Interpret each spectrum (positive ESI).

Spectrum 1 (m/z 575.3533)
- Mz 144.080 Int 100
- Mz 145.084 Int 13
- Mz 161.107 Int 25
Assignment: Fragments with one fitting formula: 161.107 C10H13N2+, 144.080 C10H10N+. RT = 208 s

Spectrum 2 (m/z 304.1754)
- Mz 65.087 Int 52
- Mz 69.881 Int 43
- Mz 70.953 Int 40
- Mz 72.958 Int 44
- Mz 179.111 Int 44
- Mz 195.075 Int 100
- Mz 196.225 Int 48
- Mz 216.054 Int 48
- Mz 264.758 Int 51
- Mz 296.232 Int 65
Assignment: Ion formula C14H26NO6+; adduct and structure open. A better scan would help confirm this. RT = 176 s

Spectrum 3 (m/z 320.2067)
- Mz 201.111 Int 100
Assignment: Best ion formula, uncertain: C15H30NO6+. Another ion of the same compound would help confirm this. Estimated probability 0.71. RT = 214 s.
Peak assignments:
- 201.111 C10H17O4+ (loss of C5H13NO2)

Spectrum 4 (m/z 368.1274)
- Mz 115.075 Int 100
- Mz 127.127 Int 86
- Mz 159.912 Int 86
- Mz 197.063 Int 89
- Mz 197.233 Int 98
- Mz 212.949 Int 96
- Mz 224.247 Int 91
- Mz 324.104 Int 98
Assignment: Ion formula C16H22N3O5S+; adduct and structure open. A better scan would help confirm this. RT = 147 s

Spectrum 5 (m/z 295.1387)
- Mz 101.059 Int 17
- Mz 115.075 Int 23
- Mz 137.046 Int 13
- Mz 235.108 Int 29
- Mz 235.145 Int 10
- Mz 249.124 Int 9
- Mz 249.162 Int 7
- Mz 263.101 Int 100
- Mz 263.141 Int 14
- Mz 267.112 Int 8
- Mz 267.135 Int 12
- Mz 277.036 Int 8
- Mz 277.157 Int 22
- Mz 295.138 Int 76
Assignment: Ion formula C12H23O8+; adduct and structure open. A better scan would help confirm this. RT = 240 s

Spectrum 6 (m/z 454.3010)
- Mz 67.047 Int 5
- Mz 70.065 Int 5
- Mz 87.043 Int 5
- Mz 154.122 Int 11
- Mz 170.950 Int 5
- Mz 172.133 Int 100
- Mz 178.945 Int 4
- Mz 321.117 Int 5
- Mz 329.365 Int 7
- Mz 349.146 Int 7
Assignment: Tentative formulas, best first: C21H44NO9+ 0.49. Fragments with one fitting formula: 172.133 C9H18NO2+, 154.122 C9H16NO+. RT = 160 s

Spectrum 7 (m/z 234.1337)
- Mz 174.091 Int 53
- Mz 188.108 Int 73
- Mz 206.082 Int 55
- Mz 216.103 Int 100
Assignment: Best ion formula, uncertain: C10H20NO5+. RT = 170 s

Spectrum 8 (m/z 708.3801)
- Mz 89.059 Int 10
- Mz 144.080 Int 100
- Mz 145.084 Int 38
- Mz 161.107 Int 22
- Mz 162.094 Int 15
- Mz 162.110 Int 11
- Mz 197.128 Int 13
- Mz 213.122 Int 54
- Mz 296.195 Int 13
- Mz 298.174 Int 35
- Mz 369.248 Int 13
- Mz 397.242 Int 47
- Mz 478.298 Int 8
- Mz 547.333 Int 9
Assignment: Fragments with one fitting formula: 161.107 C10H13N2+, 144.080 C10H10N+, 89.059 C4H9O2+. RT = 239 s

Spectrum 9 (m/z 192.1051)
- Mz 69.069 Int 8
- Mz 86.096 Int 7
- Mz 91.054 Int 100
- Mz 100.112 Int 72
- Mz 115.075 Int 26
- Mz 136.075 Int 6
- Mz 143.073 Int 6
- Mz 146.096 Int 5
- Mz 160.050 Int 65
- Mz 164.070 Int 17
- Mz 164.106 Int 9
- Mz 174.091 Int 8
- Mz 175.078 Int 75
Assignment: Likely formula C8H17NO2S ([M+H]+, ion C8H18NO2S+). Estimated probability 0.83. RT = 190 s.
Peak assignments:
- 175.078 C8H15O2S+ (loss of NH3)
- 115.075 C6H11O2+ (loss of C2H7NS)
- 100.112 C6H14N+ (loss of C2H4O2S)
- 91.054 C7H7+ (loss of CH11NO2S)
- 86.096 C5H12N+ (loss of C3H6O2S)
- 69.069 C5H9+ (loss of C3H9NO2S)

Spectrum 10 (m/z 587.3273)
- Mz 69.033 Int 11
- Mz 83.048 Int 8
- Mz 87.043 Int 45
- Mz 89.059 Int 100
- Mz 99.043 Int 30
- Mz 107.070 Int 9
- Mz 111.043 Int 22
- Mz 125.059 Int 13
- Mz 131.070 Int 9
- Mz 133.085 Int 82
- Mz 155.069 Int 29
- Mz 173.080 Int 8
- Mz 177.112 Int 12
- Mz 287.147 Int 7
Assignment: Likely formula C26H50O14 ([M+H]+, ion C26H51O14+). Estimated probability 0.89. RT = 237 s.
Peak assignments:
- 287.147 C14H23O6+
- 173.080 C8H13O4+
- 155.069 C8H11O3+
- 133.085 C6H13O3+
- 131.070 C6H11O3+
- 125.059 C7H9O2+
- 111.043 C6H7O2+
- 107.070 C4H11O3+
- 99.043 C5H7O2+
- 89.059 C4H9O2+
- 87.043 C4H7O2+
- 83.048 C5H7O+
- 69.033 C4H5O+
Structure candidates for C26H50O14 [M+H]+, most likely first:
- OCCOCCOCCOCCOCCOC1COC2C(OCCOCCOCCOCCOCCO)COC12 (in silico) (0.09)
- O=C(CCCCC(=O)OCCOCCOCCOCCOCCO)OCCOCCOCCOCCOCCO (in silico) (0.04)
- other (0.87)

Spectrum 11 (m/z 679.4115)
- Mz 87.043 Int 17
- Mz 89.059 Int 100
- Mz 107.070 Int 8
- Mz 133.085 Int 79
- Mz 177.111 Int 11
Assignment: Likely HO-PEG15-OH, OCCOCCOCCOCCOCCOCCOCCOCCOCCOCCOCCOCCOCCOCCOCCO (C30H62O16, [M+H]+). Estimated probability 0.86. RT = 242 s.
Peak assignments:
- 177.111 C8H17O4+ (*CCOCCOCCOCCO)
- 133.085 C6H13O3+ (*CCOCCOCCO)
- 107.070 C4H11O3+ (*OCCOCCO)
- 89.059 C4H9O2+ (*CCOCCO)
- 87.043 C4H7O2+
Structure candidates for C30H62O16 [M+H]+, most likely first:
- HO-PEG15-OH, OCCOCCOCCOCCOCCOCCOCCOCCOCCOCCOCCOCCOCCOCCOCCO (0.86)
- other (0.14)

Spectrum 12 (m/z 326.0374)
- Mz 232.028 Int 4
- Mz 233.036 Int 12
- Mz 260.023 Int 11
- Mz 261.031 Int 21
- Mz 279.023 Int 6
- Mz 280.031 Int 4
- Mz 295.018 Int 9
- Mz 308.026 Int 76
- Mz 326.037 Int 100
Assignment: Likely Urothion, CSc1c(C(O)CO)sc2nc3nc(N)[nH]c(=O)c3nc12 (C11H11N5O3S2, [M+H]+). Estimated probability 0.77. RT = 153 s.
Peak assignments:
- 326.037 C11H12N5O3S2+ (precursor)
- 308.026 C11H10N5O2S2+ (loss of H2O)
- 295.018 C10H9N5O2S2+•
- 280.031 C10H10N5OS2+ (loss of CH2O2)
- 261.031 C10H7N5O2S+•
- 260.023 C10H6N5O2S+ (loss of CH6OS)
- 233.036 C9H7N5OS+•
- 232.028 C9H6N5OS+ (loss of C2H6O2S)
Structure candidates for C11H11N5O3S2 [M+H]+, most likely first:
- Urothion, CSc1c(C(O)CO)sc2nc3nc(N)[nH]c(=O)c3nc12 (0.77)
- other (0.23)

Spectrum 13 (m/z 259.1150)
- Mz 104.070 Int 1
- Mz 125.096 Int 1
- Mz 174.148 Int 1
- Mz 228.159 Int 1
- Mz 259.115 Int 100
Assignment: Ion formula C10H20NaO6+; adduct and structure open. Another ion of the same compound would help confirm this. RT = 213 s

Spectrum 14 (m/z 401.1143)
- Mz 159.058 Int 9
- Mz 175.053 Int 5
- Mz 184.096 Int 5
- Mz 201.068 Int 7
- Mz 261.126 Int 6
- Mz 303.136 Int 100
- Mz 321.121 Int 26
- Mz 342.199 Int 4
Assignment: [M+H]+ of C13H25N2O8PS; best candidate, uncertain: S-acetylphosphopantotheine, CC(=O)SCCNC(=O)CCNC(=O)C(O)C(C)(C)COP(=O)(O)O. Estimated probability 0.64. RT = 151 s.
Peak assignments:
- 321.121 C12H22N2O6P+ (loss of CH4O2S)
- 303.136 C13H23N2O4S+ (loss of H3PO4)
- 261.126 C11H21N2O3S+ (loss of C2H5O5P)
- 201.068 C8H13N2O2S+
- 184.096 C9H14NO3+
- 175.053 C6H11N2O2S+
- 159.058 C6H11N2OS+
Structure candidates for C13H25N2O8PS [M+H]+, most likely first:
- S-acetylphosphopantotheine, CC(=O)SCCNC(=O)CCNC(=O)C(O)C(C)(C)COP(=O)(O)O (0.64)
- other (0.36)

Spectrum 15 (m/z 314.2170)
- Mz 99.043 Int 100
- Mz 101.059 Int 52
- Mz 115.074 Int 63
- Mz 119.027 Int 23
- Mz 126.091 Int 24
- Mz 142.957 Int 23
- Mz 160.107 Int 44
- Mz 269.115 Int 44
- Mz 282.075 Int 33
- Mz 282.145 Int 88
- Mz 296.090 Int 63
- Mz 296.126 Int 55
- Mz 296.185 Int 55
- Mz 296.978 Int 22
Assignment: Ion formula C13H32NO7+; adduct and structure open. A better scan would help confirm this. RT = 201 s

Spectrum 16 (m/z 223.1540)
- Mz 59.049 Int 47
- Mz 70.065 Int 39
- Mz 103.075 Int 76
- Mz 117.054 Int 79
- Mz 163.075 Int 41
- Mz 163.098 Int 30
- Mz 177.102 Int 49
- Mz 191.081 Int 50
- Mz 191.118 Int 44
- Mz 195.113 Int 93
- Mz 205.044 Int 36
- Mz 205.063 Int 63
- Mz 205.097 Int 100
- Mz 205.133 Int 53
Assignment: Fragments with one fitting formula: 163.098 C8H11N4+, 103.075 C5H11O2+, 70.065 C4H8N+, 59.049 C3H7O+. Possible markers: 70.065 (proline immonium). RT = 192 s

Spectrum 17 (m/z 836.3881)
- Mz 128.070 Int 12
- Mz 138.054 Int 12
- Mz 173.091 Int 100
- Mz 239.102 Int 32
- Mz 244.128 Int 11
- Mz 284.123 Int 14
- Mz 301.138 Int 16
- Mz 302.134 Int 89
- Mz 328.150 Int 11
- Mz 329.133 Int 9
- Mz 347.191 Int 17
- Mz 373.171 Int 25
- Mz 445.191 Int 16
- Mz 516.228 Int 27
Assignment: Likely formula C34H57N7O17 ([M+H]+, ion C34H58N7O17+). Estimated probability 0.78. RT = 139 s.
Peak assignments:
- 445.191 C18H29N4O9+
- 373.171 C15H25N4O7+
- 347.191 C14H27N4O6+
- 244.128 C10H18N3O4+
- 173.091 C7H13N2O3+
- 138.054 C7H8NO2+
- 128.070 C6H10NO2+

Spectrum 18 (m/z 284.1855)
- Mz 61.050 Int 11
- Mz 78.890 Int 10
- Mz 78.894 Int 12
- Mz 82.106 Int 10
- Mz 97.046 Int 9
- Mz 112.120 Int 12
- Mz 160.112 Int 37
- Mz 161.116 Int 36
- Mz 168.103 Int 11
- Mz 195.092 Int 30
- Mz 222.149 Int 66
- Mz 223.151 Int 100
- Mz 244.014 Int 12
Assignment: Best ion formula, uncertain: C15H26NO4+. Another ion of the same compound would help confirm this. RT = 214 s

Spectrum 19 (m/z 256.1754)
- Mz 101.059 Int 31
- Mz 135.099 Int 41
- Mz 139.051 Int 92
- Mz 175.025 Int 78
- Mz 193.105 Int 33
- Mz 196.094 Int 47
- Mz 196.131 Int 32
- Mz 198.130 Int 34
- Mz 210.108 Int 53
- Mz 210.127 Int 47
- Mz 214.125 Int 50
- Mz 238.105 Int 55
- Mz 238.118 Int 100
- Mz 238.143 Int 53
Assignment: Best ion formula, uncertain: C10H26NO6+. Another ion of the same compound would help confirm this. RT = 136 s

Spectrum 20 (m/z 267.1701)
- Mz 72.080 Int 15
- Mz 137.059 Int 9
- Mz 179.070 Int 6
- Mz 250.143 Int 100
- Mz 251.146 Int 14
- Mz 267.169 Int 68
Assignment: Likely COc1cc(CCC(=O)NCCCCN)ccc1O (C14H22N2O3, [M+H]+). Estimated probability 0.74. RT = 150 s.
Peak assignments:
- 267.169 C14H23N2O3+ (precursor)
- 250.143 C14H20NO3+ (loss of NH3)
- 179.070 C10H11O3+ (*C(=O)CCc1ccc(O)c(OC)c1)
- 137.059 C8H9O2+ (*Cc1ccc(O)c(OC)c1)
- 72.080 C4H10N+ (*CCCCN)
Structure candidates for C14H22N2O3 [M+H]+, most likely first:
- COc1cc(CCC(=O)NCCCCN)ccc1O (0.74)
- other (0.26)

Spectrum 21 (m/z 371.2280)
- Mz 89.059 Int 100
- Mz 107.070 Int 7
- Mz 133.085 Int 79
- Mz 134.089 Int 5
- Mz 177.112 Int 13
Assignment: [M+H]+ of C16H34O9; best candidate, uncertain: Octaethylene glycol, OCCOCCOCCOCCOCCOCCOCCOCCO. Estimated probability 0.57. RT = 173 s.
Peak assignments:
- 177.112 C8H17O4+ (loss of C8H18O5)
- 133.085 C6H13O3+
- 107.070 C4H11O3+
- 89.059 C4H9O2+
Structure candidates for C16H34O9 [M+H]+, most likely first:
- Octaethylene glycol, OCCOCCOCCOCCOCCOCCOCCOCCO (0.57)
- other (0.43)

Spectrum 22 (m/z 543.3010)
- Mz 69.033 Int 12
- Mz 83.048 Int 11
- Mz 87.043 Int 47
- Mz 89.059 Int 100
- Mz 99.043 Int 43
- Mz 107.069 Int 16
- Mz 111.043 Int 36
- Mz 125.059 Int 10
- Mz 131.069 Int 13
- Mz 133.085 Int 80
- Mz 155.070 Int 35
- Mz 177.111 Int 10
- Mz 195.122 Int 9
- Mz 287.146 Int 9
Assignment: Likely formula C24H46O13 ([M+H]+, ion C24H47O13+). Estimated probability 0.90. RT = 227 s.
Peak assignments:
- 195.122 C8H19O5+
- 177.111 C8H17O4+
- 155.070 C8H11O3+
- 133.085 C6H13O3+
- 131.069 C6H11O3+
- 125.059 C7H9O2+
- 111.043 C6H7O2+
- 107.069 C4H11O3+
- 99.043 C5H7O2+
- 89.059 C4H9O2+
- 87.043 C4H7O2+
- 83.048 C5H7O+
- 69.033 C4H5O+
Structure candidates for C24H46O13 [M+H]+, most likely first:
- OCCOCCOCCOCCOCCOC1COC2C(OCCOCCOCCOCCO)COC12 (in silico) (0.09)
- O=C(O)CCCCC(=O)OCCOCCOCCOCCOCCOCCOCCOCCOCCO (0.04)
- other (0.87)

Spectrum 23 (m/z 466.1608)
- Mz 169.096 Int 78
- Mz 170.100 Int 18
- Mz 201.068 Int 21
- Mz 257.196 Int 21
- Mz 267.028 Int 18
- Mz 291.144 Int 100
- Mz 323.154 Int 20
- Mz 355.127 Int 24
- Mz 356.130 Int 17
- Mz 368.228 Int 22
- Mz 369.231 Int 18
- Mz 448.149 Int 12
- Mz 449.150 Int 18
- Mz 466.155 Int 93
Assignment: Neutral losses: H2O to 448.149. Fragments with one fitting formula: 169.096 C8H13N2O2+. RT = 168 s

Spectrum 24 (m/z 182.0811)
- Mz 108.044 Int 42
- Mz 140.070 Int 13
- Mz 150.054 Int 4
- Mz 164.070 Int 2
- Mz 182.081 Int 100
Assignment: [M+H]+ of C9H11NO3; best candidate, uncertain: N-(4-hydroxy-3-methoxyphenyl)acetamide, COc1cc(NC(C)=O)ccc1O. Estimated probability 0.53. RT = 153 s.
Peak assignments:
- 182.081 C9H12NO3+ (precursor)
- 164.070 C9H10NO2+ (loss of H2O)
- 150.054 C8H8NO2+ (loss of CH4O)
- 140.070 C7H10NO2+ (loss of C2H2O)
- 108.044 C6H6NO+ (loss of C3H6O2)
Structure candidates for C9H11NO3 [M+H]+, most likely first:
- N-(4-hydroxy-3-methoxyphenyl)acetamide, COc1cc(NC(C)=O)ccc1O (0.53)
- N-(3-hydroxy-4-methoxyphenyl)acetamide, COc1ccc(NC(C)=O)cc1O (0.09)
- other (0.38)

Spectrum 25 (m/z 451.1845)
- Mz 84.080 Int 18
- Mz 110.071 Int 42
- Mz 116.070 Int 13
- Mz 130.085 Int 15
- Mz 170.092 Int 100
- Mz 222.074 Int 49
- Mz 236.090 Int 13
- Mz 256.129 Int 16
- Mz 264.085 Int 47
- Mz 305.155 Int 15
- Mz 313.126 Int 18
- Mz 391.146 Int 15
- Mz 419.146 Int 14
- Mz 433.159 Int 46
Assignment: Fragments with one fitting formula: 170.092 C7H12N3O2+, 110.071 C5H8N3+, 84.080 C5H10N+. Possible markers: 110.071 (histidine immonium), 84.080 (lysine or pipecolate immonium). RT = 174 s

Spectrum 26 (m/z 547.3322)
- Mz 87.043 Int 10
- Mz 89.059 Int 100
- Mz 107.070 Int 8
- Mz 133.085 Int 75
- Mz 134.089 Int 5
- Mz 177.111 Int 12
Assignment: Likely dodecaethylene glycol, OCCOCCOCCOCCOCCOCCOCCOCCOCCOCCOCCOCCO (C24H50O13, [M+H]+). Estimated probability 0.84. RT = 218 s.
Peak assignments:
- 177.111 C8H17O4+ (*CCOCCOCCOCCO)
- 133.085 C6H13O3+ (*CCOCCOCCO)
- 107.070 C4H11O3+ (*OCCOCCO)
- 89.059 C4H9O2+ (*CCOCCO)
- 87.043 C4H7O2+
Structure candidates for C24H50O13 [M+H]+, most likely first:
- dodecaethylene glycol, OCCOCCOCCOCCOCCOCCOCCOCCOCCOCCOCCOCCO (0.84)
- other (0.16)

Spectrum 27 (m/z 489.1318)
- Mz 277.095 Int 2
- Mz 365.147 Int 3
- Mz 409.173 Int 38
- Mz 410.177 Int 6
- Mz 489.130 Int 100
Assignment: Tentative formulas, best first: C23H25N2O8S+ 0.08. Neutral losses: SO3 to 409.173. RT = 173 s

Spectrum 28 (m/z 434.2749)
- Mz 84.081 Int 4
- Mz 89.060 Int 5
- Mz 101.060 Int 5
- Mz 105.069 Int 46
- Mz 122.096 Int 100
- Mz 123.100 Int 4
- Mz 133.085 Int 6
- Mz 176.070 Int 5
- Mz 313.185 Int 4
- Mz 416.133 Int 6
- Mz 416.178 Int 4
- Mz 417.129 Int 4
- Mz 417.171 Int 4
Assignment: Tentative formulas, best first: C21H40NO8+ 0.67. Under C21H40NO8+: fragment formulas: 176.070 C10H10NO2+, 133.085 C6H13O3+, 105.069 C8H9+, 101.060 C5H9O2+, 89.060 C4H9O2+. RT = 148 s

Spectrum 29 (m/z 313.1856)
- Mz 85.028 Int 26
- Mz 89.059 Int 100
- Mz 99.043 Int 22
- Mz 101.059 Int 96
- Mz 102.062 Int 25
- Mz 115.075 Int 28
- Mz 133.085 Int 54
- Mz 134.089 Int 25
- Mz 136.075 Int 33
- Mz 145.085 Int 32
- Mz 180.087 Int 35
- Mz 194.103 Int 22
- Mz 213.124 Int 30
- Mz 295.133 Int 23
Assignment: Fragments with one fitting formula: 136.075 C8H10NO+, 133.085 C6H13O3+, 101.059 C5H9O2+, 99.043 C5H7O2+, 89.059 C4H9O2+, 85.028 C4H5O2+. Possible markers: 136.075 (tyrosine immonium), 133.085 (polyethylene glycol unit), 89.059 (polyethylene glycol unit). RT = 146 s

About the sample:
Source given for the study: environmental samples
MS platform: LTQ Orbitrap Elite
Study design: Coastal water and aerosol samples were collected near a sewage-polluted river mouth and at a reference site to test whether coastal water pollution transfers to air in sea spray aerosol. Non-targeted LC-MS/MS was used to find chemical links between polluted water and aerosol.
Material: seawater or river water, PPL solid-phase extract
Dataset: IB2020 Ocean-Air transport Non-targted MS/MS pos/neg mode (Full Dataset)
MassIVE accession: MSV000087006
